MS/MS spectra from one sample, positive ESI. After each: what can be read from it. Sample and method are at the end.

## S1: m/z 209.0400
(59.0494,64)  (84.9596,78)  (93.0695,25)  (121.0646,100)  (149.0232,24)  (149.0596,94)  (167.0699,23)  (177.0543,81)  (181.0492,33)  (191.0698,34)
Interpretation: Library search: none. Formula: undetermined. tR 7.0 min.

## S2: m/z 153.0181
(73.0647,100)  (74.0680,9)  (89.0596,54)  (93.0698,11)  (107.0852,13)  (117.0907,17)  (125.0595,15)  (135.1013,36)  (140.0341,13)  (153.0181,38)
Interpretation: Best ion formula, uncertain: C7H5O4+. May be an in-source fragment. Much of the strong signal is not assigned to this ion. tR 7.1 min.

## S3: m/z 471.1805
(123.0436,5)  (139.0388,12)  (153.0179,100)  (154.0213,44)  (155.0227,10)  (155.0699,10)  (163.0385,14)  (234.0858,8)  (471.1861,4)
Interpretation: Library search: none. Formula: undetermined. Fragments with one fitting formula: 155.0699 C8H11O3+, 139.0388 C7H7O3+. tR 7.3 min.

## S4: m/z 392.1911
(149.0231,100)[C8H5O3+]  (150.0265,11)  (163.0751,26)[C10H11O2+]  (167.0700,45)[C9H11O3+]  (195.1013,32)[C11H15O3+]  (213.1115,43)[C11H17O4+]  (231.0267,7)
Interpretation: Tentatively Dihydrosyringin, COc1cc(CCCO)cc(OC)c1OC1OC(CO)C(O)C(O)C1O or a related isomer (C17H26O9, [M+NH4]+). (p = 0.52). tR 6.9 min.
Structure candidates for C17H26O9 [M+NH4]+, most likely first: Dihydrosyringin, COc1cc(CCCO)cc(OC)c1OC1OC(CO)C(O)C(O)C1O 0.34 | not listed 0.66

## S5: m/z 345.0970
(75.0260,45)  (123.0440,45)[C7H7O2+]  (147.0441,18)[C9H7O2+]  (153.0180,27)[C7H5O4+]  (165.0543,35)[C9H9O3+]  (177.0545,18)[C10H9O3+]  (193.0493,100)[C10H9O4+]  (249.1311,14)  (286.2188,31)  (313.1058,14)
Interpretation: C18H17O7+; most likely C18H16O7 as [M+H]+. No structure assigned. (p = 0.84). tR 6.7 min.

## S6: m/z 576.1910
(81.0333,6)[C5H5O+]  (97.0283,7)[C5H5O2+]  (127.0388,8)[C6H7O3+]  (153.0180,100)[C7H5O4+]  (167.0701,10)[C9H11O3+]  (171.0286,16)[C7H7O5+]  (297.0598,14)[C13H13O8+]
Interpretation: C24H34NO15+; most likely C24H30O15 as [M+NH4]+. No structure assigned. (p = 0.83). tR 6.7 min.
Structure candidates for C24H30O15 [M+NH4]+, most likely first: COc1cc(C(O)C(CO)OC2OC(COC(=O)c3cc(O)c(O)c(O)c3)C(O)C(O)C2O)cc(OC)c1O (in silico) 0.09 | COc1cc(C(O)C(O)CO)cc(OC)c1OC1OC(COC(=O)c2cc(O)c(O)c(O)c2)C(O)C(O)C1O (in silico) 0.03 | not listed 0.88

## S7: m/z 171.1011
(69.0698,34)[C5H9+]  (93.0697,26)[C7H9+]  (107.0855,45)[C8H11+]  (111.0803,100)[C7H11O+]  (125.0958,29)[C8H13O+]  (130.9664,47)  (139.0389,38)  (142.0575,23)  (153.0907,41)[C9H13O2+]  (171.1003,53)[C9H15O3+ precursor]
Interpretation: C9H15O3+; most likely C9H14O3 as [M+H]+. No structure assigned. (p = 0.74). tR 6.7 min.

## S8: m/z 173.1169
(67.0543,25)[C5H7+]  (83.9296,15)  (95.0854,100)[C7H11+]  (104.0086,15)  (109.1010,60)[C8H13+]  (113.9402,32)  (131.9295,28)  (132.0035,85)  (137.0961,26)[C9H13O+]  (155.0705,19)
Interpretation: C9H17O3+; most likely C9H16O3 as [M+H]+. No structure assigned. This scan alone may not settle the call. (p = 0.89). tR 6.4 min.

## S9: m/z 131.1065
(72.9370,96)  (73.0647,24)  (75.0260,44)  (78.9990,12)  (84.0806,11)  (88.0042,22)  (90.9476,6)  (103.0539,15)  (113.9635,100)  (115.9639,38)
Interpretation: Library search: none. Formula: undetermined. Fragments with one fitting formula: 84.0806 C5H10N+, 73.0647 C4H9O+. tR 6.7 min.

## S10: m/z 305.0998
(69.0699,100)[C5H9+]  (75.0259,10)  (111.1167,77)[C8H15+]  (128.8246,6)  (137.0597,14)[C8H9O2+]  (138.0631,13)  (153.0183,11)[C7H5O4+]  (175.2162,6)  (177.0539,7)[C10H9O3+]  (286.2196,31)
Interpretation: C14H18NaO6+; most likely C14H18O6 as [M+Na]+. No structure assigned. This ion alone may not settle the call. (p = 0.80). tR 7.0 min.

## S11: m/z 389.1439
(123.0440,10)[C7H7O2+]  (133.0646,10)[C9H9O+]  (140.0467,28)[C7H8O3+•]  (155.0700,100)[C8H11O3+]  (161.0594,26)[C10H9O2+]  (181.0492,28)[C9H9O4+]  (193.0857,8)[C11H13O3+]  (209.0452,12)  (209.0803,31)[C11H13O4+]  (227.0909,54)[C11H15O5+]
Interpretation: Tentatively COc1cc(C(=O)CCOC2OC(CO)C(O)C(O)C2O)cc(OC)c1O or a related isomer (C17H24O10, [M+H]+). (p = 0.51). tR 6.5 min.
Structure candidates for C17H24O10 [M+H]+, most likely first: COc1cc(C(=O)CCOC2OC(CO)C(O)C(O)C2O)cc(OC)c1O 0.21 | not listed 0.79

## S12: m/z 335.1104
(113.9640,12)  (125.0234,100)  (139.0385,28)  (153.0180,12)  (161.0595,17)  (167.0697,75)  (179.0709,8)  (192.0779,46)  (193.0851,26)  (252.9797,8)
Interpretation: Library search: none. Formula: undetermined. Fragments with one fitting formula: 139.0385 C7H7O3+, 125.0234 C6H5O3+. tR 7.3 min.

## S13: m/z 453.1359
(85.0281,8)[C4H5O2+]  (123.0439,36)[C7H7O2+]  (139.0384,100)[C7H7O3+]  (147.0440,10)[C9H7O2+]  (155.0701,18)[C8H11O3+]  (165.0544,9)[C9H9O3+]  (167.0700,60)[C9H11O3+]  (181.0493,28)[C9H9O4+]  (199.0598,10)[C9H11O5+]  (268.0817,24)
Interpretation: Tentatively Catechin 7-O-glucopyranoside, OCC1OC(Oc2cc(O)c3c(c2)OC(c2ccc(O)c(O)c2)C(O)C3)C(O)C(O)C1O or a related isomer (C21H24O11, [M+H]+). Likely class: Flavonoids. (p = 0.51). tR 6.8 min.
Structure candidates for C21H24O11 [M+H]+, most likely first: Catechin 7-O-glucopyranoside, OCC1OC(Oc2cc(O)c3c(c2)OC(c2ccc(O)c(O)c2)C(O)C3)C(O)C(O)C1O 0.15 | Catechin-5-O-glucoside, OCC1OC(Oc2cc(O)cc3c2CC(O)C(c2ccc(O)c(O)c2)O3)C(O)C(O)C1O 0.04 | not listed 0.81

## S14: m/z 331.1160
(91.0541,69)[C7H7+]  (98.9841,52)  (133.0653,9)[C9H9O+]  (137.0596,28)[C8H9O2+]  (149.0231,34)[C8H5O3+]  (149.0602,34)[C9H9O2+]  (151.0389,7)[C8H7O3+]  (153.0179,100)[C7H5O4+]  (266.9594,35)  (313.0693,10)
Interpretation: C18H19O6+; most likely C18H18O6 as [M+H]+. No structure assigned. (p = 0.79). tR 7.1 min.

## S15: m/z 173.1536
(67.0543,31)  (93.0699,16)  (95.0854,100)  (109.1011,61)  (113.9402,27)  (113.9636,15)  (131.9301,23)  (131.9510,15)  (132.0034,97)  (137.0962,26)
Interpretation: C10H21O2+; most likely C10H20O2 as [M+H]+. No structure assigned. Much of the strong signal is not assigned to this ion. tR 6.4 min.

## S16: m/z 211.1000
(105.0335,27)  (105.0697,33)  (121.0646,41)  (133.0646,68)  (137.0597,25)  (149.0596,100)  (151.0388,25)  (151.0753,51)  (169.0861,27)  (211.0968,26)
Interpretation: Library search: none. Formula: undetermined. Fragments with one fitting formula: 105.0697 C8H9+. tR 6.9 min.

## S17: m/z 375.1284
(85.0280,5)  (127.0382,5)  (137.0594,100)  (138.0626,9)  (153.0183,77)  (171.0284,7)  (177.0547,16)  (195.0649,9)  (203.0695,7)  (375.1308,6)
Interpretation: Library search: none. Candidate ion formulas, none certain: C16H23O10+ 0.89. Top candidate: [M+H]+ of C16H22O10. Under C16H23O10+: assigned ions: 203.0695 C12H11O3+, 195.0649 C10H11O4+, 177.0547 C10H9O3+, 171.0284 C7H7O5+, 153.0183 C7H5O4+, 137.0594 C8H9O2+, 127.0382 C6H7O3+, 85.0280 C4H5O2+. tR 7.3 min.

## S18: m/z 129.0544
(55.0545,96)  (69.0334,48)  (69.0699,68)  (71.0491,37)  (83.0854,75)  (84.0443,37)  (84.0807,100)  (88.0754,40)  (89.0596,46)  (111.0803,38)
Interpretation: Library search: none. Formula: undetermined. Precursor loses C2H4O2 to 69.0334, C2H2O3 to 55.0545. Fragments with one fitting formula: 89.0596 C4H9O2+, 84.0443 C4H6NO+, 71.0491 C4H7O+, 69.0699 C5H9+, 69.0334 C4H5O+, 55.0545 C4H7+. Commonly read as 89.0596 (polyethylene glycol unit), 84.0443 (glutamate or glutamine fragment), though other structures fit. tR 7.0 min.

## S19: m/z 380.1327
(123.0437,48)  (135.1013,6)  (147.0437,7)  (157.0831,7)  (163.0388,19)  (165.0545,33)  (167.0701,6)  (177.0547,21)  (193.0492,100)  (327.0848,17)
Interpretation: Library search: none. Candidate ion formulas, none certain: C18H22NO8+ 0.37. Precursor loses C8H13NO5 to 177.0547. Fragments with one fitting formula: 135.1013 C6H15O3+, 123.0437 C7H7O2+. tR 6.7 min.

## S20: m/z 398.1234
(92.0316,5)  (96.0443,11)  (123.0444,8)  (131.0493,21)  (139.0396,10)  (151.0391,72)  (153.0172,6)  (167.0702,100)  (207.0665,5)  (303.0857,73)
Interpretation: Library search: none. Formula: undetermined. Fragments with one fitting formula: 167.0702 C9H11O3+, 123.0444 C7H7O2+, 96.0443 C5H6NO+. tR 6.6 min.

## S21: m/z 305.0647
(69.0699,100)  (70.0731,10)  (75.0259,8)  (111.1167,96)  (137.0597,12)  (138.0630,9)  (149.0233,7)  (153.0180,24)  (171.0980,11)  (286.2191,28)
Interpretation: Composition C15H13O7+; not identified further. This scan alone may not settle the call. tR 6.8 min.

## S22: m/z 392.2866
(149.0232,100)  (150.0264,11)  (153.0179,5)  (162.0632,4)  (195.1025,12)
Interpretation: Best ion formula, uncertain: C24H39O4+. What was isolated is the M+1 isotope of that ion. (p = 0.76). tR 6.5 min.

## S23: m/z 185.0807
(84.9596,17)  (93.0698,14)[C7H9+]  (98.9614,6)  (99.9690,15)  (114.9561,5)  (117.9796,9)  (121.0647,100)[C8H9O+]  (122.0680,7)  (143.0633,5)  (167.0704,6)[C9H11O3+]
Interpretation: C9H13O4+; most likely C9H12O4 as [M+H]+. No structure assigned. (p = 0.86). tR 6.8 min.

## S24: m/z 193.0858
(91.0541,4)[C7H7+]  (105.0698,14)[C8H9+]  (107.9597,4)  (119.0490,3)[C8H7O+]  (121.0645,6)[C8H9O+]  (133.0645,17)[C9H9O+]  (150.0671,4)[C9H10O2+•]  (151.0752,4)[C9H11O2+]  (161.0595,14)[C10H9O2+]  (193.0856,100)[C11H13O3+ precursor]
Interpretation: Composition C11H13O3+; not identified further. This scan alone may not settle the call. (p = 0.90). tR 6.5 min.

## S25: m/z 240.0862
(59.0492,12)[C3H7O+]  (105.0334,38)[C7H5O+]  (131.0493,13)[C9H7O+]  (148.0392,12)[C8H6NO2+]  (163.0752,32)[C10H11O2+]  (180.0651,100)[C9H10NO3+]  (190.0500,13)[C10H8NO3+]  (191.0701,9)  (223.0232,7)  (240.0863,78)[C11H14NO5+ precursor]
Interpretation: Best ion formula, uncertain: C11H14NO5+. (p = 0.67). tR 6.5 min.

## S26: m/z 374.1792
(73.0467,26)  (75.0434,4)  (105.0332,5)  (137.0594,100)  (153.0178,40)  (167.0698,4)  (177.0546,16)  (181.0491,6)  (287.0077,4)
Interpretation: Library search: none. Candidate ion formulas, none certain: C17H28NO8+ 0.25. tR 7.3 min.

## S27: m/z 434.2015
(57.0337,11)[C3H5O+]  (71.0491,68)[C4H7O+]  (83.0490,14)[C5H7O+]  (85.0283,100)[C4H5O2+]  (91.0540,18)[C7H7+]  (97.0284,11)[C5H5O2+]  (98.9841,12)  (129.0542,29)[C6H9O3+]  (153.0184,10)[C7H5O4+]
Interpretation: Tentatively CC1OC(OC2C(OCc3ccccc3)OC(CO)C(O)C2O)C(O)C(O)C1O or a related isomer (C19H28O10, [M+NH4]+). Likely class: Organooxygen compounds. (p = 0.52). tR 6.9 min.
Structure candidates for C19H28O10 [M+NH4]+, most likely first: hydrangeifolin I, CC1OC(OCC2OC(OCc3ccccc3)C(O)C(O)C2O)C(O)C(O)C1O 0.15 | CC1OC(OC2C(OCc3ccccc3)OC(CO)C(O)C2O)C(O)C(O)C1O 0.12 | not listed 0.73

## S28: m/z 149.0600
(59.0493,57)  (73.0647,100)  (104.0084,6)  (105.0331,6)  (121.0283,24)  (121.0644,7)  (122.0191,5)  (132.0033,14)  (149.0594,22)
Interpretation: Composition C9H9O2+; not identified further. tR 7.0 min.

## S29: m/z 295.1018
(69.0333,9)[C4H5O+]  (73.0281,12)[C3H5O2+]  (85.0283,6)[C4H5O2+]  (97.0282,12)[C5H5O2+]  (115.0387,29)[C5H7O3+]  (129.0179,17)[C5H5O4+]  (149.0232,5)[C8H5O3+]  (157.0493,100)[C7H9O4+]  (158.0528,17)  (260.1022,57)
Interpretation: Best ion formula, uncertain: C11H19O9+. (p = 0.53). tR 6.4 min.

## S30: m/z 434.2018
(103.0539,8)[C8H7+]  (119.0491,6)[C8H7O+]  (131.0490,100)[C9H7O+]  (137.0595,10)[C8H9O2+]  (148.0516,7)  (151.0753,10)[C9H11O2+]  (163.0751,52)[C10H11O2+]  (166.0621,10)[C9H10O3+•]  (181.0856,28)[C10H13O3+]  (255.1218,7)[C13H19O5+]
Interpretation: Tentatively COc1cc(C=CCO)ccc1OC(CO)COC1OC(CO)C(O)C(O)C1O or a related isomer (C19H28O10, [M+NH4]+). (p = 0.52). tR 6.3 min.
Structure candidates for C19H28O10 [M+NH4]+, most likely first: COc1cc(C=CCO)ccc1OC(CO)COC1OC(CO)C(O)C(O)C1O 0.28 | COc1cc(C=CCOC(CO)COC2OC(CO)C(O)C(O)C2O)ccc1O 0.13 | not listed 0.59

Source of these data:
Organisms in the study include: Bacteria, Fungi
MS platform: Q Exactive Plus
Study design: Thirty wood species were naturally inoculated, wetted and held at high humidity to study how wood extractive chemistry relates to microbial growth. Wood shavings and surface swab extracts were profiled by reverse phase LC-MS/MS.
Sample metadata: material: wood shavings extract; method: reverse phase LC-MS/MS, Q Exactive Plus; extract: 50% methanol soak
Study: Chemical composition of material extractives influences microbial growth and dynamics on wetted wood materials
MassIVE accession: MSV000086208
